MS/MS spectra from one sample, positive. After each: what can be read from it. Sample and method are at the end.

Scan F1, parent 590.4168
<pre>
{55.0185, 72} "C3H3O+";
{55.0548, 137} "C4H7+";
{57.0342, 145} "C3H5O+";
{57.0705, 385} "C4H9+";
{62.0607, 146} "C2H8NO+";
{67.0549, 645} "C5H7+";
{69.0706, 455} "C5H9+";
{71.0862, 337} "C5H11+";
{79.0546, 111} "C6H7+";
{81.0703, 771} "C6H9+";
{83.0486, 57} "C5H7O+";
{83.0859, 390} "C6H11+";
{85.1016, 116} "C6H13+";
{86.9564, 65};
{91.0545, 98} "C7H7+";
{93.0701, 115} "C7H9+";
{95.0859, 999} "C7H11+";
{97.0649, 235} "C6H9O+";
{97.1016, 311} "C7H13+";
{98.9840, 97} "H4O4P+";
{101.0714, 71};
{107.0855, 115} "C8H11+";
{109.1012, 463} "C8H13+";
{119.0854, 340} "C9H11+";
{121.1010, 285} "C9H13+";
{123.1165, 116} "C9H15+";
{129.0544, 923} "C6H9O3+";
{133.1009, 386} "C10H13+";
{135.1165, 272} "C10H15+";
{147.1170, 125} "C11H15+";
{311.3758, 61};
{331.1200, 65};
{357.3507, 132};
{418.4028, 134};
{419.4087, 78};
{449.3963, 112}
</pre>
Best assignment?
Ion C31H61NO7P+, likely [M+H]+ of C31H60NO7P; structure open. Class: Glycerophospholipids. Eluted at 1098 s.

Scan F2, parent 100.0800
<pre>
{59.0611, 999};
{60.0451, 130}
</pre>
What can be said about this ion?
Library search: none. Formula: undetermined. Eluted at 1094 s.

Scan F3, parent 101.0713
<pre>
{59.0611, 999} "C2H7N2+ loss of C2H2O";
{60.0451, 121} "C2H6NO+ loss of C2H3N";
{101.0712, 64} "precursor"
</pre>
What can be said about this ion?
Ion C4H9N2O+, likely [M+H]+ of C4H8N2O; structure open. Eluted at 1097 s.
Structure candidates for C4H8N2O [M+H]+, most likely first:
- N-(1-aminoethylidene)acetamide, CC(=O)N=C(C)N, p=20%
- N-(methyliminomethyl)acetamide, CN=CNC(C)=O, p=5%
- not listed, p=75%

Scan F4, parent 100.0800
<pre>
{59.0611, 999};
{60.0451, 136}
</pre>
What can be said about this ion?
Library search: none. Formula: undetermined. Eluted at 1095 s.

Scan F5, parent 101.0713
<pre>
{59.0611, 999} "C2H7N2+ loss of C2H2O";
{60.0451, 132} "C2H6NO+ loss of C2H3N";
{101.0711, 62} "precursor"
</pre>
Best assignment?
Ion C4H9N2O+, likely [M+H]+ of C4H8N2O; structure open. Eluted at 1096 s.
Structure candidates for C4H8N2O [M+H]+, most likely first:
- N-(1-aminoethylidene)acetamide, CC(=O)N=C(C)N, p=20%
- N-(methyliminomethyl)acetamide, CN=CNC(C)=O, p=5%
- not listed, p=75%

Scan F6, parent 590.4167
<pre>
{55.0549, 119} "C4H7+";
{57.0341, 192} "C3H5O+";
{57.0705, 278} "C4H9+";
{62.0608, 184} "C2H8NO+";
{66.9895, 50};
{67.0549, 426} "C5H7+";
{69.0705, 376} "C5H9+";
{71.0861, 220} "C5H11+";
{73.0292, 63} "C3H5O2+";
{79.0546, 108} "C6H7+";
{81.0703, 761} "C6H9+";
{83.0859, 402} "C6H11+";
{85.1016, 191} "C6H13+";
{91.0545, 178} "C7H7+";
{93.0701, 120} "C7H9+";
{95.0858, 557} "C7H11+";
{97.0648, 193} "C6H9O+";
{97.1013, 331} "C7H13+";
{98.9842, 108} "H4O4P+";
{105.0704, 67} "C8H9+";
{107.0855, 81} "C8H11+";
{109.1013, 480} "C8H13+";
{111.0804, 51} "C7H11O+";
{111.1169, 180} "C8H15+";
{119.0851, 346} "C9H11+";
{121.1010, 304} "C9H13+";
{123.1170, 205} "C9H15+";
{129.0547, 999} "C6H9O3+";
{130.0578, 85};
{133.1013, 414} "C10H13+";
{135.1165, 84} "C10H15+";
{147.1171, 91} "C11H15+";
{161.1319, 224};
{357.3510, 100} "C26H45+";
{418.4001, 98};
{449.3980, 109} "C29H53O3+"
</pre>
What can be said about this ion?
Ion C31H61NO7P+, likely [M+H]+ of C31H60NO7P; structure open. Eluted at 1093 s.

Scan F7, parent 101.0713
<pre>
{59.0611, 999} "C2H7N2+ loss of C2H2O";
{60.0451, 118} "C2H6NO+ loss of C2H3N";
{101.0713, 63} "precursor"
</pre>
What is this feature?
Ion C4H9N2O+, likely [M+H]+ of C4H8N2O; structure open. Eluted at 1098 s.
Structure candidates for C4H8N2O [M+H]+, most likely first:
- N-(1-aminoethylidene)acetamide, CC(=O)N=C(C)N, p=20%
- N-(methyliminomethyl)acetamide, CN=CNC(C)=O, p=5%
- not listed, p=75%

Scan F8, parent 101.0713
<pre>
{59.0611, 999} "C2H7N2+ loss of C2H2O";
{60.0450, 138} "C2H6NO+ loss of C2H3N";
{101.0712, 71} "precursor"
</pre>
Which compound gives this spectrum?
Ion C4H9N2O+, likely [M+H]+ of C4H8N2O; structure open. Eluted at 1094 s.
Structure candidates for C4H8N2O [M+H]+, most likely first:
- N-(1-aminoethylidene)acetamide, CC(=O)N=C(C)N, p=20%
- N-(methyliminomethyl)acetamide, CN=CNC(C)=O, p=5%
- not listed, p=75%

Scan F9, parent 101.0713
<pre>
{59.0611, 999} "C2H7N2+ loss of C2H2O";
{60.0451, 130} "C2H6NO+ loss of C2H3N";
{101.0712, 70} "precursor"
</pre>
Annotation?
Ion C4H9N2O+, likely [M+H]+ of C4H8N2O; structure open. Eluted at 1093 s.
Structure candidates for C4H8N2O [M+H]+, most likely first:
- N-(1-aminoethylidene)acetamide, CC(=O)N=C(C)N, p=20%
- N-(methyliminomethyl)acetamide, CN=CNC(C)=O, p=5%
- not listed, p=75%

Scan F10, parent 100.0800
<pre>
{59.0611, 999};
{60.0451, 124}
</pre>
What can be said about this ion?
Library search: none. Formula: undetermined. Eluted at 1098 s.

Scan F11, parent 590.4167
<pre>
{55.0186, 91} "C3H3O+";
{55.0550, 210} "C4H7+";
{57.0343, 124} "C3H5O+";
{57.0706, 365} "C4H9+";
{62.0607, 257} "C2H8NO+";
{67.0548, 516} "C5H7+";
{69.0705, 391} "C5H9+";
{71.0862, 313} "C5H11+";
{73.9792, 60};
{79.0545, 81} "C6H7+";
{81.0703, 774} "C6H9+";
{83.0859, 451} "C6H11+";
{91.0546, 267} "C7H7+";
{93.0703, 295} "C7H9+";
{95.0858, 823} "C7H11+";
{97.0650, 314} "C6H9O+";
{97.1016, 433} "C7H13+";
{98.9846, 72} "H4O4P+";
{101.0712, 51};
{105.0695, 62} "C8H9+";
{107.0856, 317} "C8H11+";
{109.1013, 403} "C8H13+";
{111.1167, 99} "C8H15+";
{112.9593, 56};
{119.0853, 343} "C9H11+";
{121.1011, 340} "C9H13+";
{123.1168, 108} "C9H15+";
{129.0545, 999} "C6H9O3+";
{133.1012, 398} "C10H13+";
{135.1165, 91} "C10H15+";
{147.1166, 314} "C11H15+";
{149.1315, 64};
{161.1320, 111} "C12H17+";
{357.3511, 128} "C26H45+";
{418.4018, 293};
{449.3999, 78} "C29H53O3+"
</pre>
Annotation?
Ion C31H61NO7P+, likely [M+H]+ of C31H60NO7P; structure open. Class: Glycerophospholipids. Eluted at 1097 s.

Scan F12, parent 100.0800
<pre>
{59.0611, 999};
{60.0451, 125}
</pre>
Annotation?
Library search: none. Formula: undetermined. Eluted at 1097 s.

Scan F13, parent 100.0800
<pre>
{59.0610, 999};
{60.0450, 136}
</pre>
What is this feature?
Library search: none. Formula: undetermined. Eluted at 1093 s.

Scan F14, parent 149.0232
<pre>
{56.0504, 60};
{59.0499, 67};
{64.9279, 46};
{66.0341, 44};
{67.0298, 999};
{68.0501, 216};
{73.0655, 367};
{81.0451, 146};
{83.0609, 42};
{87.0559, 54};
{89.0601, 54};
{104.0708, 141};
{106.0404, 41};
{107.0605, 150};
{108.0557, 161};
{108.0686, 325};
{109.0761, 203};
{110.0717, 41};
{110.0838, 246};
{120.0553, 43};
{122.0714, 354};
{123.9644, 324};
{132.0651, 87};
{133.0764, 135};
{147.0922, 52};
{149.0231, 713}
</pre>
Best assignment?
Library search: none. Formula: undetermined. Low-mass fragments fit 67.0298 C3H3N2+. Eluted at 1098 s.

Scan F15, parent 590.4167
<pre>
{55.0550, 124} "C4H7+";
{57.0342, 133} "C3H5O+";
{57.0705, 277} "C4H9+";
{62.0607, 266} "C2H8NO+";
{67.0549, 525} "C5H7+";
{69.0704, 351} "C5H9+";
{71.0862, 244} "C5H11+";
{79.0548, 244} "C6H7+";
{81.0702, 869} "C6H9+";
{83.0859, 476} "C6H11+";
{91.0548, 134} "C7H7+";
{93.0701, 147} "C7H9+";
{95.0859, 999} "C7H11+";
{96.0891, 68};
{97.0652, 114} "C6H9O+";
{97.1011, 308} "C7H13+";
{98.9841, 64} "H4O4P+";
{105.0703, 86} "C8H9+";
{107.0859, 104} "C8H11+";
{109.1012, 386} "C8H13+";
{119.0856, 356} "C9H11+";
{121.1010, 369} "C9H13+";
{123.1166, 234} "C9H15+";
{129.0544, 892} "C6H9O3+";
{133.0678, 61};
{133.1009, 391} "C10H13+";
{135.1165, 97} "C10H15+";
{147.1162, 281} "C11H15+";
{150.0015, 64};
{161.1318, 153};
{275.2752, 68} "C20H35+";
{330.0930, 61};
{357.3526, 110} "C26H45+";
{364.1173, 65};
{418.4016, 129};
{449.3968, 123}
</pre>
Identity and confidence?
Ion C31H61NO7P+, likely [M+H]+ of C31H60NO7P; structure open. Eluted at 1095 s.

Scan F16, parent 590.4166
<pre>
{55.0186, 123} "C3H3O+";
{55.0551, 79} "C4H7+";
{57.0342, 247} "C3H5O+";
{57.0706, 247} "C4H9+";
{62.0606, 122} "C2H8NO+";
{67.0548, 576} "C5H7+";
{69.0706, 265} "C5H9+";
{71.0862, 262} "C5H11+";
{79.0549, 92} "C6H7+";
{81.0704, 655} "C6H9+";
{83.0859, 482} "C6H11+";
{85.1015, 106} "C6H13+";
{91.0545, 210} "C7H7+";
{92.0393, 170};
{93.0704, 191} "C7H9+";
{95.0857, 526} "C7H11+";
{97.0649, 130} "C6H9O+";
{97.1014, 239} "C7H13+";
{98.9842, 72} "H4O4P+";
{105.0700, 65} "C8H9+";
{107.0859, 100} "C8H11+";
{109.1011, 392} "C8H13+";
{111.1168, 105} "C8H15+";
{119.0855, 327} "C9H11+";
{121.1011, 339} "C9H13+";
{123.1166, 109} "C9H15+";
{129.0544, 999} "C6H9O3+";
{133.1009, 349} "C10H13+";
{135.1167, 250} "C10H15+";
{137.1324, 63} "C10H17+";
{147.1165, 119} "C11H15+";
{161.1320, 67} "C12H17+";
{357.3504, 86};
{418.4025, 238};
{419.4028, 71};
{449.3954, 85}
</pre>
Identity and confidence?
Ion C31H61NO7P+, likely [M+H]+ of C31H60NO7P; structure open. Eluted at 1094 s.

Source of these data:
Mass spectrometer: Q Exactive
Preparation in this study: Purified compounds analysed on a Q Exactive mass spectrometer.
Sample: run type: standard; method: Q Exactive
Title: Theonella swinhoei standards
Accession: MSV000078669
